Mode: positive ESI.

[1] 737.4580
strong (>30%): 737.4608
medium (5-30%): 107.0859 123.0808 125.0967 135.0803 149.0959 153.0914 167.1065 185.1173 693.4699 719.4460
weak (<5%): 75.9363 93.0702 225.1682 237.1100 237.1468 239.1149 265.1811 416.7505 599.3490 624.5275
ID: Mass differences fit CO2 to 693.4699. Low-mass fragments fit 153.0914 C9H13O2+, 149.0959 C10H13O+, 135.0803 C9H11O+, 125.0967 C8H13O+, 123.0808 C8H11O+, 107.0859 C8H11+, 93.0702 C7H9+. Elutes at 14.4 min.

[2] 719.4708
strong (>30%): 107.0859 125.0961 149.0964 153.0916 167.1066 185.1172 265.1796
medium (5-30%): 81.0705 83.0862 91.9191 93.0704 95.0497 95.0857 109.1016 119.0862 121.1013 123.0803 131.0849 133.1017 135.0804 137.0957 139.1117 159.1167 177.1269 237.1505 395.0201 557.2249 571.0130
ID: Candidate ion formulas, none certain: C34H72O13P+ (89% of fragment height); C39H68NaO10+ (89% of fragment height); C41H67O10+ (89% of fragment height). Low-mass fragments fit 159.1167 C12H15+, 153.0916 C9H13O2+, 149.0964 C10H13O+, 139.1117 C9H15O+, 135.0804 C9H11O+, 133.1017 C10H13+, 125.0961 C8H13O+, 123.0803 C8H11O+, 121.1013 C9H13+, 109.1016 C8H13+, 107.0859 C8H11+, 95.0857 C7H11+, 95.0497 C6H7O+, 93.0704 C7H9+. Elutes at 14.5 min.

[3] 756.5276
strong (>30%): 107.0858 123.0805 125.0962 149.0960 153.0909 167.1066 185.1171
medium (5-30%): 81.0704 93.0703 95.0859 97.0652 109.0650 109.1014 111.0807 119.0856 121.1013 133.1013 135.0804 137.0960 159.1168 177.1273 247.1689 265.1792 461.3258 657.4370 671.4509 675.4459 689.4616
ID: Likely formula C41H70O11 ([M+NH4]+, ion C41H74NO11+). Elutes at 14.5 min.
Assigned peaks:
689.4616 C40H65O9+ (CH9NO2 lost)
675.4459 C39H63O9+ (C2H11NO2 lost)
671.4509 C40H63O8+ (CH11NO3 lost)
657.4370 C39H61O8+ (C2H13NO3 lost)
461.3258 C28H45O5+
247.1689 C16H23O2+
185.1171 C10H17O3+
177.1273 C12H17O+
167.1066 C10H15O2+
159.1168 C12H15+
153.0909 C9H13O2+
149.0960 C10H13O+
137.0960 C9H13O+
135.0804 C9H11O+
133.1013 C10H13+
125.0962 C8H13O+
123.0805 C8H11O+
121.1013 C9H13+
119.0856 C9H11+
111.0807 C7H11O+
109.1014 C8H13+
109.0650 C7H9O+
107.0858 C8H11+
97.0652 C6H9O+
95.0859 C7H11+
93.0703 C7H9+
81.0704 C6H9+
Possible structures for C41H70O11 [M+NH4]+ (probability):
COC1CC(CC2CCC(C)C(C(C)C(=O)O)O2)OC2(OC(C)(C3CCC(C)(C4OC(C5OC(CO)(OC)C(C)CC5C)CC4C)O3)CC2C)C1C (0.08)
COCC1(O)OC(C2CC(C)C(C3(C)CCC(C4(C)CC(C)C5(OC(CC6CCC(C)C(C(C)C(=O)O)O6)CC(OC)C5C)O4)O3)O2)C(C)CC1C (0.04)
COC(=O)C(C)C1OC(CC2CC(OC)C(C)C3(O2)OC(C)(C2CCC(C)(C4OC(C5OC(O)(CO)C(C)CC5C)CC4C)O2)CC3C)CCC1C (in silico) (0.04)
COC1CC(CC(O)CCC(C)C=C(C)C(=O)O)OC2(OC(C)(C3CCC(C)(C4OC(C5OC(OC)(OC)C(C)CC5C)CC4C)O3)CC2C)C1C (0.04)
something else (0.80)

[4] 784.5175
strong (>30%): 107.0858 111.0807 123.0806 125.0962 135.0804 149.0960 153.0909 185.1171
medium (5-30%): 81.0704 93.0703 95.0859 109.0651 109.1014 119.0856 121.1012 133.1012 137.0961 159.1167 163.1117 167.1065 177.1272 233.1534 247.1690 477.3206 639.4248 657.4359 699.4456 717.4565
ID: [M+NH4]+ of C42H70O12; a weak lead is COC1CC(CC2CCC(C)C(C(C)C(=O)O)O2)OC2(OC(C)(C3CCC(C)(C4OC(C5OC(O)(COC(C)=O)C(C)CC5C)CC4C)O3)CC2C)C1C or something close to it. Elutes at 14.5 min.
Assigned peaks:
717.4565 C41H65O10+ (CH9NO2 lost)
657.4359 C39H61O8+ (C3H13NO4 lost)
639.4248 C39H59O7+ (C3H15NO5 lost)
477.3206 C28H45O6+
247.1690 C16H23O2+
233.1534 C15H21O2+
185.1171 C10H17O3+
177.1272 C12H17O+
167.1065 C10H15O2+
163.1117 C11H15O+
159.1167 C12H15+
153.0909 C9H13O2+
149.0960 C10H13O+
137.0961 C9H13O+
135.0804 C9H11O+
133.1012 C10H13+
125.0962 C8H13O+
123.0806 C8H11O+
121.1012 C9H13+
119.0856 C9H11+
111.0807 C7H11O+
109.1014 C8H13+
109.0651 C7H9O+
107.0858 C8H11+
95.0859 C7H11+
93.0703 C7H9+
81.0704 C6H9+
Possible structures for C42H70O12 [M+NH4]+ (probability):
COC1CC(CC2CCC(C)C(C(C)C(=O)O)O2)OC2(OC(C)(C3CCC(C)(C4OC(C5OC(O)(COC(C)=O)C(C)CC5C)CC4C)O3)CC2C)C1C (0.33)
something else (0.67)

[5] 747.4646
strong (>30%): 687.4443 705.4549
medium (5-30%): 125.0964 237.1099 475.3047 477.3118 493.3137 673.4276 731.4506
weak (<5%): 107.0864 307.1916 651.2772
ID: [M+Na]+ of C40H68O11; a weak lead is Nigericin, COC1CC(CC2CCC(C)C(C(C)C(=O)O)O2)OC2(OC(C)(C3CCC(C)(C4OC(C5OC(O)(CO)C(C)CC5C)CC4C)O3)CC2C)C1C or something close to it. Elutes at 14.6 min.
Assigned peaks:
705.4549 C38H66NaO10+ (C2H2O lost)
687.4443 C38H64NaO9+ (C2H4O2 lost)
493.3137 C26H46NaO7+
475.3047 C26H44NaO6+
237.1099 C11H18NaO4+
125.0964 C8H13O+
Possible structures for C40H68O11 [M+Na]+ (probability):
Nigericin, COC1CC(CC2CCC(C)C(C(C)C(=O)O)O2)OC2(OC(C)(C3CCC(C)(C4OC(C5OC(O)(CO)C(C)CC5C)CC4C)O3)CC2C)C1C (0.20)
Abierixin, COC1CC(CC(O)CCC(C)C=C(C)C(=O)O)OC2(OC(C)(C3CCC(C)(C4OC(C5OC(O)(CO)C(C)CC5C)CC4C)O3)CC2C)C1C (0.10)
something else (0.70)

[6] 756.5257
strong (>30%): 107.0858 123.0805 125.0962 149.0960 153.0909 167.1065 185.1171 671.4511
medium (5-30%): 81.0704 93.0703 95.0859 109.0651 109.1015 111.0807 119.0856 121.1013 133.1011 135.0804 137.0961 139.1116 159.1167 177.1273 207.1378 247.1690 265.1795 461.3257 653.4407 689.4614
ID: Likely formula C41H70O11 ([M+NH4]+, ion C41H74NO11+). Elutes at 14.6 min.
Assigned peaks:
689.4614 C40H65O9+ (CH9NO2 lost)
671.4511 C40H63O8+ (CH11NO3 lost)
653.4407 C40H61O7+ (CH13NO4 lost)
461.3257 C28H45O5+
265.1795 C16H25O3+
247.1690 C16H23O2+
207.1378 C13H19O2+
185.1171 C10H17O3+
177.1273 C12H17O+
167.1065 C10H15O2+
159.1167 C12H15+
153.0909 C9H13O2+
149.0960 C10H13O+
139.1116 C9H15O+
137.0961 C9H13O+
135.0804 C9H11O+
133.1011 C10H13+
125.0962 C8H13O+
123.0805 C8H11O+
121.1013 C9H13+
119.0856 C9H11+
111.0807 C7H11O+
109.1015 C8H13+
109.0651 C7H9O+
107.0858 C8H11+
95.0859 C7H11+
93.0703 C7H9+
81.0704 C6H9+
Possible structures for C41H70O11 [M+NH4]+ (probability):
COC1CC(CC2CCC(C)C(C(C)C(=O)O)O2)OC2(OC(C)(C3CCC(C)(C4OC(C5OC(CO)(OC)C(C)CC5C)CC4C)O3)CC2C)C1C (0.08)
COCC1(O)OC(C2CC(C)C(C3(C)CCC(C4(C)CC(C)C5(OC(CC6CCC(C)C(C(C)C(=O)O)O6)CC(OC)C5C)O4)O3)O2)C(C)CC1C (0.04)
COC(=O)C(C)C1OC(CC2CC(OC)C(C)C3(O2)OC(C)(C2CCC(C)(C4OC(C5OC(O)(CO)C(C)CC5C)CC4C)O2)CC3C)CCC1C (in silico) (0.04)
COC1CC(CC(O)CCC(C)C=C(C)C(=O)O)OC2(OC(C)(C3CCC(C)(C4OC(C5OC(OC)(OC)C(C)CC5C)CC4C)O3)CC2C)C1C (0.04)
something else (0.80)

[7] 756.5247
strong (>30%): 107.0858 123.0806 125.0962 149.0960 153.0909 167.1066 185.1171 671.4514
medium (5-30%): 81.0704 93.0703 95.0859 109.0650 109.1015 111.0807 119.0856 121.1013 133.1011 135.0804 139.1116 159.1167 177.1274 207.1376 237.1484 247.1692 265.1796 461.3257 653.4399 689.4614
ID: Likely formula C41H70O11 ([M+NH4]+, ion C41H74NO11+). Elutes at 14.7 min.
Assigned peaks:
689.4614 C40H65O9+ (CH9NO2 lost)
671.4514 C40H63O8+ (CH11NO3 lost)
461.3257 C28H45O5+
265.1796 C16H25O3+
247.1692 C16H23O2+
237.1484 C14H21O3+
207.1376 C13H19O2+
185.1171 C10H17O3+
177.1274 C12H17O+
167.1066 C10H15O2+
159.1167 C12H15+
153.0909 C9H13O2+
149.0960 C10H13O+
139.1116 C9H15O+
135.0804 C9H11O+
133.1011 C10H13+
125.0962 C8H13O+
123.0806 C8H11O+
121.1013 C9H13+
119.0856 C9H11+
111.0807 C7H11O+
109.1015 C8H13+
109.0650 C7H9O+
107.0858 C8H11+
95.0859 C7H11+
93.0703 C7H9+
81.0704 C6H9+
Possible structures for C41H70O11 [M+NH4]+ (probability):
COC1CC(CC2CCC(C)C(C(C)C(=O)O)O2)OC2(OC(C)(C3CCC(C)(C4OC(C5OC(CO)(OC)C(C)CC5C)CC4C)O3)CC2C)C1C (0.08)
COCC1(O)OC(C2CC(C)C(C3(C)CCC(C4(C)CC(C)C5(OC(CC6CCC(C)C(C(C)C(=O)O)O6)CC(OC)C5C)O4)O3)O2)C(C)CC1C (0.04)
COC(=O)C(C)C1OC(CC2CC(OC)C(C)C3(O2)OC(C)(C2CCC(C)(C4OC(C5OC(O)(CO)C(C)CC5C)CC4C)O2)CC3C)CCC1C (in silico) (0.04)
COC1CC(CC(O)CCC(C)C=C(C)C(=O)O)OC2(OC(C)(C3CCC(C)(C4OC(C5OC(OC)(OC)C(C)CC5C)CC4C)O3)CC2C)C1C (0.04)
something else (0.80)

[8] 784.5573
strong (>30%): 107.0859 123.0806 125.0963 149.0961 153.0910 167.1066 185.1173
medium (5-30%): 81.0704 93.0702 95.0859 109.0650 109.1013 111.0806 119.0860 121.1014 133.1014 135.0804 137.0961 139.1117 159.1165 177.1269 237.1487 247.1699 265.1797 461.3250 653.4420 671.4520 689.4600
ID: Likely formula C43H74O11 ([M+NH4]+, ion C43H78NO11+). Elutes at 14.8 min.
Assigned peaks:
671.4520 C40H63O8+ (C3H15NO3 lost)
653.4420 C40H61O7+ (C3H17NO4 lost)
265.1797 C16H25O3+
247.1699 C16H23O2+
237.1487 C14H21O3+
185.1173 C10H17O3+
177.1269 C12H17O+
167.1066 C10H15O2+
159.1165 C12H15+
153.0910 C9H13O2+
149.0961 C10H13O+
139.1117 C9H15O+
137.0961 C9H13O+
135.0804 C9H11O+
133.1014 C10H13+
125.0963 C8H13O+
123.0806 C8H11O+
121.1014 C9H13+
119.0860 C9H11+
111.0806 C7H11O+
109.1013 C8H13+
109.0650 C7H9O+
107.0859 C8H11+
95.0859 C7H11+
93.0702 C7H9+
81.0704 C6H9+

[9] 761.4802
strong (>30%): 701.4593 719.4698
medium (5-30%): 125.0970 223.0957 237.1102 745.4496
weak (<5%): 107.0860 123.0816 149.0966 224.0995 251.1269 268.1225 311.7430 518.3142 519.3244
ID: Likely formula C41H70O11 ([M+Na]+, ion C41H70NaO11+). A better scan would help confirm this. Elutes at 14.9 min.
Assigned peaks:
745.4496 C40H66NaO11+ (CH4 lost)
719.4698 C39H68NaO10+ (C2H2O lost)
701.4593 C39H66NaO9+ (C2H4O2 lost)
237.1102 C11H18NaO4+
125.0970 C8H13O+
Possible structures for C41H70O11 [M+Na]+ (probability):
COC1CC(CC2CCC(C)C(C(C)C(=O)O)O2)OC2(OC(C)(C3CCC(C)(C4OC(C5OC(CO)(OC)C(C)CC5C)CC4C)O3)CC2C)C1C (0.07)
COC1CC(CC2CCC(C)C(C(C)C(=O)O)O2)OC2(OC(C)(C3CCC(C)(C4OC(C5OC(OC)(OC)C(C)CC5C)CC4C)O3)CC2C)C1C (in silico) (0.03)
something else (0.90)

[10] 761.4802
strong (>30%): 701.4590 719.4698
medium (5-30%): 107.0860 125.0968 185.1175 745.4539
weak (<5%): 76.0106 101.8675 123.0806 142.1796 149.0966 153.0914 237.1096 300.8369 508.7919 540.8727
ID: Likely formula C41H70O11 ([M+Na]+, ion C41H70NaO11+). A better scan would help confirm this. Elutes at 15.0 min.
Assigned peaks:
719.4698 C39H68NaO10+ (C2H2O lost)
701.4590 C39H66NaO9+ (C2H4O2 lost)
237.1096 C11H18NaO4+
185.1175 C10H17O3+
149.0966 C10H13O+
125.0968 C8H13O+
107.0860 C8H11+
Possible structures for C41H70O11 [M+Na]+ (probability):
COC1CC(CC2CCC(C)C(C(C)C(=O)O)O2)OC2(OC(C)(C3CCC(C)(C4OC(C5OC(CO)(OC)C(C)CC5C)CC4C)O3)CC2C)C1C (0.07)
COC1CC(CC2CCC(C)C(C(C)C(=O)O)O2)OC2(OC(C)(C3CCC(C)(C4OC(C5OC(OC)(OC)C(C)CC5C)CC4C)O3)CC2C)C1C (in silico) (0.03)
something else (0.90)

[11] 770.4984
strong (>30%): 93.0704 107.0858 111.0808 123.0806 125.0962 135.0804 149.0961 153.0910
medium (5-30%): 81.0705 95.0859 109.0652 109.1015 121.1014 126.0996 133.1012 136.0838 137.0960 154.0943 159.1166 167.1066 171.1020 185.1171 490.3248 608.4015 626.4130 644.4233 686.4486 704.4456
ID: Low-mass fragments fit 171.1020 C9H15O3+, 149.0961 C10H13O+, 137.0960 C9H13O+, 135.0804 C9H11O+, 133.1012 C10H13+, 125.0962 C8H13O+, 123.0806 C8H11O+, 121.1014 C9H13+, 111.0808 C7H11O+, 109.1015 C8H13+, 109.0652 C7H9O+, 107.0858 C8H11+, 95.0859 C7H11+, 93.0704 C7H9+, 81.0705 C6H9+. Elutes at 15.0 min.

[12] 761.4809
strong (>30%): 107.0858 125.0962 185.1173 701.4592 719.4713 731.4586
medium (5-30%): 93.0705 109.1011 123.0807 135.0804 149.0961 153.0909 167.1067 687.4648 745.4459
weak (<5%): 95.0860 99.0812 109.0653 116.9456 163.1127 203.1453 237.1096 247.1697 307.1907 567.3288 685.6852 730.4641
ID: Likely formula C41H70O11 ([M+Na]+, ion C41H70NaO11+). A better scan would help confirm this. Elutes at 15.0 min.
Assigned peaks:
719.4713 C39H68NaO10+ (C2H2O lost)
701.4592 C39H66NaO9+ (C2H4O2 lost)
307.1907 C18H27O4+
247.1697 C16H23O2+
237.1096 C11H18NaO4+
185.1173 C10H17O3+
167.1067 C10H15O2+
153.0909 C9H13O2+
149.0961 C10H13O+
135.0804 C9H11O+
125.0962 C8H13O+
123.0807 C8H11O+
109.1011 C8H13+
107.0858 C8H11+
93.0705 C7H9+
Possible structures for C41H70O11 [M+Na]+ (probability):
COC1CC(CC2CCC(C)C(C(C)C(=O)O)O2)OC2(OC(C)(C3CCC(C)(C4OC(C5OC(CO)(OC)C(C)CC5C)CC4C)O3)CC2C)C1C (0.07)
COC1CC(CC2CCC(C)C(C(C)C(=O)O)O2)OC2(OC(C)(C3CCC(C)(C4OC(C5OC(OC)(OC)C(C)CC5C)CC4C)O3)CC2C)C1C (in silico) (0.03)
something else (0.90)

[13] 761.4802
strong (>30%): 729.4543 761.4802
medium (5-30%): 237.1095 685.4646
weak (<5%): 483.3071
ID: [M+Na]+ of C41H70O11; a weak lead is COC1CC(CC2CCC(C)C(C(C)C(=O)O)O2)OC2(OC(C)(C3CCC(C)(C4OC(C5OC(CO)(OC)C(C)CC5C)CC4C)O3)CC2C)C1C or something close to it. Elutes at 15.1 min.
Assigned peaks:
761.4802 precursor
729.4543 C40H66NaO10+ (CH4O lost)
685.4646 C39H66NaO8+ (C2H4O3 lost)
237.1095 C11H18NaO4+
Possible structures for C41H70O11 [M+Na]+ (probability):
COC1CC(CC2CCC(C)C(C(C)C(=O)O)O2)OC2(OC(C)(C3CCC(C)(C4OC(C5OC(CO)(OC)C(C)CC5C)CC4C)O3)CC2C)C1C (0.09)
COC1CC(CC2CCC(C)C(C(C)C(=O)O)O2)OC2(OC(C)(C3CCC(C)(C4OC(C5OC(OC)(OC)C(C)CC5C)CC4C)O3)CC2C)C1C (in silico) (0.04)
something else (0.87)

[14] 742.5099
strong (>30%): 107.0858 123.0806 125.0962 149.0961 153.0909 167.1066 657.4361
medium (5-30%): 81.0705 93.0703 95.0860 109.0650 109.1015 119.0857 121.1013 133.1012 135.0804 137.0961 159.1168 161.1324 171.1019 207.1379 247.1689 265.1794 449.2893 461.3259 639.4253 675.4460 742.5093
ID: Tentatively Nigericin, COC1CC(CC2CCC(C)C(C(C)C(=O)O)O2)OC2(OC(C)(C3CCC(C)(C4OC(C5OC(O)(CO)C(C)CC5C)CC4C)O3)CC2C)C1C (C40H68O11, [M+NH4]+). Elutes at 15.4 min.
Assigned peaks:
742.5093 precursor
675.4460 C39H63O9+ (CH9NO2 lost)
657.4361 C39H61O8+ (CH11NO3 lost)
639.4253 C39H59O7+ (CH13NO4 lost)
461.3259 C28H45O5+
449.2893 C26H41O6+
265.1794 C16H25O3+
247.1689 C16H23O2+
207.1379 C13H19O2+
171.1019 C9H15O3+
167.1066 C10H15O2+
161.1324 C12H17+
159.1168 C12H15+
153.0909 C9H13O2+
149.0961 C10H13O+
137.0961 C9H13O+
135.0804 C9H11O+
133.1012 C10H13+
125.0962 C8H13O+
123.0806 C8H11O+
121.1013 C9H13+
119.0857 C9H11+
109.1015 C8H13+
109.0650 C7H9O+
107.0858 C8H11+
95.0860 C7H11+
93.0703 C7H9+
81.0705 C6H9+
Possible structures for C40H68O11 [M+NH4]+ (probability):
Nigericin, COC1CC(CC2CCC(C)C(C(C)C(=O)O)O2)OC2(OC(C)(C3CCC(C)(C4OC(C5OC(O)(CO)C(C)CC5C)CC4C)O3)CC2C)C1C (0.53)
Abierixin, COC1CC(CC(O)CCC(C)C=C(C)C(=O)O)OC2(OC(C)(C3CCC(C)(C4OC(C5OC(O)(CO)C(C)CC5C)CC4C)O3)CC2C)C1C (0.12)
CC1CC(C)C(O)(CO)OC1C1CC(C)C(C2(C)CCC(C3(C)CC(C)C4(OC(CC5CCC(C)C(C(C)C(=O)O)O5)CC(CO)C4C)O3)O2)O1 (0.04)
something else (0.31)

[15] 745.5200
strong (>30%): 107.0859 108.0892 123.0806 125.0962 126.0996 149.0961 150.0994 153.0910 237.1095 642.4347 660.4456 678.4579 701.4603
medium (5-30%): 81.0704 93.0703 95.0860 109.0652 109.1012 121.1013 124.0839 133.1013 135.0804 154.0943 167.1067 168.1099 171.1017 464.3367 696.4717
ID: Best ion formula, uncertain: C39H73N2O11+. Another ion of the same compound would help confirm this. Elutes at 15.5 min.
Assigned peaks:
701.4603 C36H65N2O11+ (C3H8 lost)
678.4579 C38H64NO9+ (CH9NO2 lost)
660.4456 C35H64O11+•
642.4347 C35H62O10+•
464.3367 C27H46NO5+
171.1017 C9H15O3+
167.1067 C10H15O2+
153.0910 C9H13O2+
149.0961 C10H13O+
135.0804 C9H11O+
133.1013 C10H13+
125.0962 C8H13O+
123.0806 C8H11O+
121.1013 C9H13+
109.1012 C8H13+
109.0652 C7H9O+
107.0859 C8H11+
95.0860 C7H11+
93.0703 C7H9+
81.0704 C6H9+

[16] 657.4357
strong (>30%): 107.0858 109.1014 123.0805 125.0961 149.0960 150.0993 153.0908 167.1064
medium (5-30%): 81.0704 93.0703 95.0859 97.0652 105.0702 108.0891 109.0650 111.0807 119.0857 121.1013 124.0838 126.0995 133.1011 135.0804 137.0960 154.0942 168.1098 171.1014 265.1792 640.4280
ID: [M+H]+ of C39H60O8; a weak lead is C=CC=CCCC1OC2CCC3(C)OC4C(O)CC5(C)OC(CCC=C(C)C(C)=CC=O)C(C)CC5OC4CC3OC2CCC1(C)O or something close to it. Elutes at 15.5 min.
Assigned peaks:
171.1014 C9H15O3+
167.1064 C10H15O2+
153.0908 C9H13O2+
149.0960 C10H13O+
137.0960 C9H13O+
135.0804 C9H11O+
133.1011 C10H13+
125.0961 C8H13O+
123.0805 C8H11O+
121.1013 C9H13+
119.0857 C9H11+
111.0807 C7H11O+
109.1014 C8H13+
109.0650 C7H9O+
107.0858 C8H11+
105.0702 C8H9+
97.0652 C6H9O+
95.0859 C7H11+
93.0703 C7H9+
81.0704 C6H9+
Possible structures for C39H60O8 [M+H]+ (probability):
C=CC=CCCC1OC2CCC3(C)OC4C(O)CC5(C)OC(CCC=C(C)C(C)=CC=O)C(C)CC5OC4CC3OC2CCC1(C)O (0.15)
C=CC=CCCC1CC(C)(O)CC2OC3CC4OC5CC(C)C(CCC=C(C)C(C)=CC=O)OC5(C)CC(O)C4OC3(C)CCC2O1 (0.10)
something else (0.75)

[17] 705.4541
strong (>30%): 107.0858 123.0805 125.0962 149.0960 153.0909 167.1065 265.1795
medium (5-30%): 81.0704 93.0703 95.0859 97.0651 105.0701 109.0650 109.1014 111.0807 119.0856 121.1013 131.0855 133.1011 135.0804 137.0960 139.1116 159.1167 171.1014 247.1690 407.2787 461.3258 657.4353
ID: Best ion formula, uncertain: C40H65O10+. Elutes at 15.5 min.
Assigned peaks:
657.4353 C39H61O8+ (CH4O2 lost)
461.3258 C28H45O5+
407.2787 C24H39O5+
265.1795 C16H25O3+
247.1690 C16H23O2+
171.1014 C9H15O3+
167.1065 C10H15O2+
159.1167 C12H15+
153.0909 C9H13O2+
149.0960 C10H13O+
139.1116 C9H15O+
137.0960 C9H13O+
135.0804 C9H11O+
133.1011 C10H13+
131.0855 C10H11+
125.0962 C8H13O+
123.0805 C8H11O+
121.1013 C9H13+
119.0856 C9H11+
111.0807 C7H11O+
109.1014 C8H13+
109.0650 C7H9O+
107.0858 C8H11+
105.0701 C8H9+
97.0651 C6H9O+
95.0859 C7H11+
93.0703 C7H9+
81.0704 C6H9+

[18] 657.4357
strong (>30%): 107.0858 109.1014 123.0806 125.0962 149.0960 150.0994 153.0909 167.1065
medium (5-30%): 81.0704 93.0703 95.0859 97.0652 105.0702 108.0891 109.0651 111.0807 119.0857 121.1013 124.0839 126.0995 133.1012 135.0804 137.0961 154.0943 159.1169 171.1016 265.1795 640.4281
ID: [M+H]+ of C39H60O8; a weak lead is C=CC=CCCC1OC2CCC3(C)OC4C(O)CC5(C)OC(CCC=C(C)C(C)=CC=O)C(C)CC5OC4CC3OC2CCC1(C)O or something close to it. Elutes at 15.5 min.
Assigned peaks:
265.1795 C16H25O3+
171.1016 C9H15O3+
167.1065 C10H15O2+
159.1169 C12H15+
153.0909 C9H13O2+
149.0960 C10H13O+
137.0961 C9H13O+
135.0804 C9H11O+
133.1012 C10H13+
125.0962 C8H13O+
123.0806 C8H11O+
121.1013 C9H13+
119.0857 C9H11+
111.0807 C7H11O+
109.1014 C8H13+
109.0651 C7H9O+
107.0858 C8H11+
105.0702 C8H9+
97.0652 C6H9O+
95.0859 C7H11+
93.0703 C7H9+
81.0704 C6H9+
Possible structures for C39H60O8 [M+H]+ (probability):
C=CC=CCCC1OC2CCC3(C)OC4C(O)CC5(C)OC(CCC=C(C)C(C)=CC=O)C(C)CC5OC4CC3OC2CCC1(C)O (0.15)
C=CC=CCCC1CC(C)(O)CC2OC3CC4OC5CC(C)C(CCC=C(C)C(C)=CC=O)OC5(C)CC(O)C4OC3(C)CCC2O1 (0.10)
something else (0.75)

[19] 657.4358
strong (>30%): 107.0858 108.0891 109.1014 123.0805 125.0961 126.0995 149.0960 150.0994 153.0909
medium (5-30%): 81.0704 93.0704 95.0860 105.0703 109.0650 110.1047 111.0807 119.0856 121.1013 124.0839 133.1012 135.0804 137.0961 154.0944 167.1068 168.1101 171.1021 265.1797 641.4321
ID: [M+H]+ of C39H60O8; a weak lead is C=CC=CCCC1OC2CCC3(C)OC4C(O)CC5(C)OC(CCC=C(C)C(C)=CC=O)C(C)CC5OC4CC3OC2CCC1(C)O or something close to it. Elutes at 15.6 min.
Assigned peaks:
265.1797 C16H25O3+
171.1021 C9H15O3+
167.1068 C10H15O2+
153.0909 C9H13O2+
149.0960 C10H13O+
137.0961 C9H13O+
135.0804 C9H11O+
133.1012 C10H13+
125.0961 C8H13O+
123.0805 C8H11O+
121.1013 C9H13+
119.0856 C9H11+
111.0807 C7H11O+
109.1014 C8H13+
109.0650 C7H9O+
107.0858 C8H11+
105.0703 C8H9+
95.0860 C7H11+
93.0704 C7H9+
81.0704 C6H9+
Possible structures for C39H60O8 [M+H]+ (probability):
C=CC=CCCC1OC2CCC3(C)OC4C(O)CC5(C)OC(CCC=C(C)C(C)=CC=O)C(C)CC5OC4CC3OC2CCC1(C)O (0.15)
C=CC=CCCC1CC(C)(O)CC2OC3CC4OC5CC(C)C(CCC=C(C)C(C)=CC=O)OC5(C)CC(O)C4OC3(C)CCC2O1 (0.10)
something else (0.75)

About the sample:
Organism or sample type: Streptomyces sp. 11-1-2
MS platform: Q Exactive
Sample: material: agar culture ethyl acetate extract; genotype: wild type; time: 14 days; medium: yeast extract-malt extract-starch agar; strain: 11-1-2
Project: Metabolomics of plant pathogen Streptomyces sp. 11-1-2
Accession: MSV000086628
